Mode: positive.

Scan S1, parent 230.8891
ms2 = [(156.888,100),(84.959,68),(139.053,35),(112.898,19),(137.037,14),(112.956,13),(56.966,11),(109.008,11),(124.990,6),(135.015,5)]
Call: Likely inorganic or metal-containing ion.

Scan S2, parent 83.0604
ms2 = [(56.050,100,"C3H6N+ loss of HCN"),(83.061,43,"precursor"),(66.034,35,"C4H4N+ loss of NH3"),(43.041,14),(54.034,8,"C3H4N+ loss of CH3N"),(69.056,3),(55.054,3),(81.052,3)]
Call: Ion C4H7N2+, likely [M+H]+ of C4H6N2; structure open.
Structure candidates for C4H6N2 [M+H]+, most likely first: Fomepizole, Cc1cn[nH]c1 33%; something else 67%

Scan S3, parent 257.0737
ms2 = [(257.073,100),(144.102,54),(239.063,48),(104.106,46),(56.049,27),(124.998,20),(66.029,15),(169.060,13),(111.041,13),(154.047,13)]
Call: Mass differences fit H2O to 239.063. Low-mass fragments fit 56.049 C3H6N+.

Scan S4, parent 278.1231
ms2 = [(242.100,100),(116.071,61,"C5H10NO2+"),(128.070,60,"C6H10NO2+"),(260.112,58,"C11H18NO6+ loss of H2O"),(232.118,39,"C10H18NO5+ loss of CH2O2"),(214.107,21,"C10H16NO4+ loss of CH2O2 + H2O"),(70.065,19,"C4H8N+"),(84.081,15,"C5H10N+"),(196.094,10),(112.076,8,"C6H10NO+")]
Call: Ion C11H20NO7+, likely [M+H]+ of C11H19NO7; structure open.
Structure candidates for C11H19NO7 [M+H]+, most likely first: O=C(O)C1CCCN1CC1(O)OCC(O)C(O)C1O 9%; N-(1-Deoxy-1-fructosyl)proline, O=C(O)C1CCCN1CC1(O)OC(CO)C(O)C1O 7%; O=C(O)C1CCCN1C1C(O)OC(CO)C(O)C1O 4%; O=CC(O)C(O)C(O)C(O)CN1CCCC1C(=O)O (in silico) 3%; something else 77%

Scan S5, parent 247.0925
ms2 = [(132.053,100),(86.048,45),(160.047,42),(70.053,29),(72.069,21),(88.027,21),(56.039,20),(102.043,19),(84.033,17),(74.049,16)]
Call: Ion formula probably C9H15N2O6+.

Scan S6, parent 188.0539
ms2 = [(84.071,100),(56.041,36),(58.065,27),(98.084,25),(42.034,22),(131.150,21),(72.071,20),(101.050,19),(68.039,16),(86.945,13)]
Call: Low-mass fragments fit 58.065 C3H8N+, 42.034 C2H4N+.

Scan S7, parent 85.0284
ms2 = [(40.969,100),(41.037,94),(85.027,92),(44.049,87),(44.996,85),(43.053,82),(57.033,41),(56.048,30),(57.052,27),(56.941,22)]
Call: Ion formula probably C4H5O2+. The call may need more than this one scan. Much of the strong signal is not assigned to this ion.

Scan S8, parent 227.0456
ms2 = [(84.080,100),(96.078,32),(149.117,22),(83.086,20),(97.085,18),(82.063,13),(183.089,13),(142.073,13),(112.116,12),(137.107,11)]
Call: Unknown.

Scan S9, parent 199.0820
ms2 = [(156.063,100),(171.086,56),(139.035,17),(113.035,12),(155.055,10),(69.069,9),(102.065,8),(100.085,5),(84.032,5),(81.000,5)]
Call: Ion formula probably C7H11N4O3+. The call may need more than this one scan.

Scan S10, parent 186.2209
ms2 = [(57.070,100,"C4H9+"),(186.221,91,"precursor"),(84.081,65),(130.159,61,"C8H20N+ loss of C4H8"),(140.142,57),(72.081,54,"C4H10N+"),(74.096,39,"C4H12N+"),(41.039,33,"C3H5+"),(55.054,27,"C4H7+"),(58.066,21,"C3H8N+")]
Call: Ion formula probably C12H28N+. The call may need more than this one scan.

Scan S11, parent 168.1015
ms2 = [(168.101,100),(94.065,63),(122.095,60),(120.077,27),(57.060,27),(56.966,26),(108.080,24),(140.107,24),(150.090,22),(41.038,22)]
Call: Ion formula probably C9H14NO2+.

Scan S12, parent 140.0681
ms2 = [(70.066,100),(55.055,89,"C4H7+ loss of CH4NNaO2"),(96.078,57,"C4H11NNa+ loss of CO2"),(43.018,41,"C2H3O+ loss of C3H8NNaO"),(41.039,40,"C3H5+ loss of C2H6NNaO2"),(84.045,35,"C4H6NO+ loss of CH5NaO"),(84.081,27),(82.065,26,"C5H8N+ loss of H3NaO2"),(56.965,24),(44.049,23,"C2H6N+ loss of C3H5NaO2")]
Call: Ion formula probably C5H11NNaO2+. The call may need more than this one scan.

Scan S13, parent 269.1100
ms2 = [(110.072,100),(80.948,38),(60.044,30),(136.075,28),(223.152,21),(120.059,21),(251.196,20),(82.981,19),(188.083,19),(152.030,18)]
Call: Low-mass fragments fit 60.044 C2H6NO+.

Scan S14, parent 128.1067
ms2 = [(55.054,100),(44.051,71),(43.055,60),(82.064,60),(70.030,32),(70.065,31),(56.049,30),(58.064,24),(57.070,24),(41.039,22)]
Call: Ion formula probably C7H14NO+.

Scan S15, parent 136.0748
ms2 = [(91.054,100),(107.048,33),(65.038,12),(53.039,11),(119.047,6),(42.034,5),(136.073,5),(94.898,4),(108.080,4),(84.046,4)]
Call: Low-mass fragments fit 91.054 C7H7+, 42.034 C2H4N+.

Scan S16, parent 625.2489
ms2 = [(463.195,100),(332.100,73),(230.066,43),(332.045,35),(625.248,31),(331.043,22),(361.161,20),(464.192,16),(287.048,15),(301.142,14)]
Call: Mass differences fit C6H10O5 to 463.195, C12H20O10 to 301.142.

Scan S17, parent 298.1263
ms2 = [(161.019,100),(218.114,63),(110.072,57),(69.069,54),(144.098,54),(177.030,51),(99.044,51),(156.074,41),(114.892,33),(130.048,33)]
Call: Low-mass fragments fit 99.044 C5H7O2+.

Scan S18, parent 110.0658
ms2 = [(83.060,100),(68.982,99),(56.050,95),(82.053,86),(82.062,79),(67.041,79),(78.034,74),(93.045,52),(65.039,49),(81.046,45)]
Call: No confident match or formula.

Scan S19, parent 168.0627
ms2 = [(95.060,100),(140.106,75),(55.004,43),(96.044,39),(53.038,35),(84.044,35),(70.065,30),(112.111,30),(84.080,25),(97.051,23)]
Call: Low-mass fragments fit 96.044 C5H6NO+, 95.060 C5H7N2+, 84.080 C5H10N+, 84.044 C4H6NO+, 70.065 C4H8N+.

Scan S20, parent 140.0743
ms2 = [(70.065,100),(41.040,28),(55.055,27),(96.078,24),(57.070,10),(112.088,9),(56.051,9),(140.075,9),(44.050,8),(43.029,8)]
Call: No annotation.

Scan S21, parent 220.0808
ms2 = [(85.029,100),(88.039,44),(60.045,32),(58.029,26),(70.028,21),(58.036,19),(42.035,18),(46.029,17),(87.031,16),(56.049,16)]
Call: Mass differences fit C5H8O4 to 88.039. Low-mass fragments fit 88.039 C3H6NO2+, 85.029 C4H5O2+, 70.028 C3H4NO+, 60.045 C2H6NO+.

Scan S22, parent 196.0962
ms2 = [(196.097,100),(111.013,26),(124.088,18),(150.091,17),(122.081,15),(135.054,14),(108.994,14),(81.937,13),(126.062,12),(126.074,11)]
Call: Mass differences fit CH2O2 to 150.091. Low-mass fragments fit 150.091 C9H12NO+.

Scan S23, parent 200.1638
ms2 = [(69.070,100,"C5H9+"),(86.096,87,"C5H12N+"),(154.157,69),(42.034,57,"C2H4N+"),(84.081,51,"C5H10N+"),(41.040,46),(71.085,27,"C5H11+"),(140.106,27,"C8H14NO+ loss of C3H8O"),(85.088,24),(88.075,24,"C4H10NO+")]
Call: Ion formula probably C11H22NO2+. The call may need more than this one scan.

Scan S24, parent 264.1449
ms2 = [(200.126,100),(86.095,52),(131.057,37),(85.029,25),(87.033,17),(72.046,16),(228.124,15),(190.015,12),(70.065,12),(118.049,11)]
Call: Mass differences fit 2 H2O to 228.124. Low-mass fragments fit 70.065 C4H8N+.

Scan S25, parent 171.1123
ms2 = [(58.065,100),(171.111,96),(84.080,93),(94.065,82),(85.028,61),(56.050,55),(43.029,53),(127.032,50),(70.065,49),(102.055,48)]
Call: Low-mass fragments fit 102.055 C4H8NO2+, 94.065 C6H8N+, 70.065 C4H8N+, 58.065 C3H8N+.

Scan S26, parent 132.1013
ms2 = [(44.050,100,"C2H6N+ loss of C4H8O2"),(90.904,96),(86.096,52,"C5H12N+ loss of CH2O2"),(56.050,44,"C3H6N+ loss of C3H8O2"),(67.935,35),(45.034,27,"C2H5O+ loss of C4H9NO"),(77.039,26),(42.034,26,"C2H4N+ loss of C4H10O2"),(74.060,25,"C3H8NO+ loss of C3H6O"),(43.055,15,"C3H7+ loss of C3H7NO2")]
Call: Likely Leucine, CC(C)CC(N)C(=O)O or a close isomer (C6H13NO2, [M+H]+).
Structure candidates for C6H13NO2 [M+H]+, most likely first: Leucine, CC(C)CC(N)C(=O)O 73%; something else 27%

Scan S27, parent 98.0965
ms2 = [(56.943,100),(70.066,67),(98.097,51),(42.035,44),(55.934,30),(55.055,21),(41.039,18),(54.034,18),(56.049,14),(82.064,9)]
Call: Ion C6H12N+, likely [M+H]+ of C6H11N; structure open.

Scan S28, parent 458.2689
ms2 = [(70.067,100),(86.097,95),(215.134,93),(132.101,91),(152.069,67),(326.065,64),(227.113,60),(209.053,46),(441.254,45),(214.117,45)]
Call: Low-mass fragments fit 132.101 C6H14NO2+, 86.097 C5H12N+.

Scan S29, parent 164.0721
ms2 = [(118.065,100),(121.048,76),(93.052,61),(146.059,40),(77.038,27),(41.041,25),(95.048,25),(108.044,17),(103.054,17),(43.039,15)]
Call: Low-mass fragments fit 118.065 C8H8N+, 108.044 C6H6NO+.

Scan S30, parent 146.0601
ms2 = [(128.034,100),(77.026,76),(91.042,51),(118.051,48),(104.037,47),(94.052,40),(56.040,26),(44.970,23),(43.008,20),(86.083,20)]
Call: Ion formula probably C9H8NO+.

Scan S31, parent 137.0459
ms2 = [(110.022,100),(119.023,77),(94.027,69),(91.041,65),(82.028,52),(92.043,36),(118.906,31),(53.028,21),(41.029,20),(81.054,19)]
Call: Mass differences fit CH2O2 to 91.041.

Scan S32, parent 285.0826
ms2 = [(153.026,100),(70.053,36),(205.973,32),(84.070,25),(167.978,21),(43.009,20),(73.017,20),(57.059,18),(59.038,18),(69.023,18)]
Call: No annotation.

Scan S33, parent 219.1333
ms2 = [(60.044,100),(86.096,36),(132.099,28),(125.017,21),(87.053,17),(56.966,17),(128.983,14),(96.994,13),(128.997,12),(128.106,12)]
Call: Low-mass fragments fit 86.096 C5H12N+, 60.044 C2H6NO+. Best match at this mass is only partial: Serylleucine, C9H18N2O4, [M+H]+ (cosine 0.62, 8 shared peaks).

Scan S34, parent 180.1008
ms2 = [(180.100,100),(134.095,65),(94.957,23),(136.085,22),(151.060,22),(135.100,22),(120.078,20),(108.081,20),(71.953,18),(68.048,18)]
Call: Mass differences fit CH2O2 to 134.095. Low-mass fragments fit 151.060 C5H11O5+, 108.081 C7H10N+.

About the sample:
Organism: Homo sapiens
MS platform: 6545 Q-TOF LC/MS
Data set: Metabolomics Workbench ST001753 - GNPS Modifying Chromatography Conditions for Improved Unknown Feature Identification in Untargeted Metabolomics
Tags: GNPS
